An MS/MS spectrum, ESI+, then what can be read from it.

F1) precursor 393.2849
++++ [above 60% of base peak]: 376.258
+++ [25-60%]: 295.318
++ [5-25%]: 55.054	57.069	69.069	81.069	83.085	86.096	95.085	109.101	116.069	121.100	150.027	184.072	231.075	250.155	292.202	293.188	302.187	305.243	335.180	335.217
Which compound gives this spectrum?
Ion formula probably C21H37N4O3+. A better scan would help confirm this. Eluted at 12.6 min.

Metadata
Organism: Homo sapiens
Mass spectrometer: Orbitrap Fusion Lumos
Preparation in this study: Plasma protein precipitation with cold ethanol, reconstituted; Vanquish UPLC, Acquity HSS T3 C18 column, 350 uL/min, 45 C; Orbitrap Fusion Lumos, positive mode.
Sample: group: suite 1 material C; extract: cold ethanol protein precipitation; method: C18 HSS T3, positive mode; material: plasma (NIST RM 8231 suite)
Title: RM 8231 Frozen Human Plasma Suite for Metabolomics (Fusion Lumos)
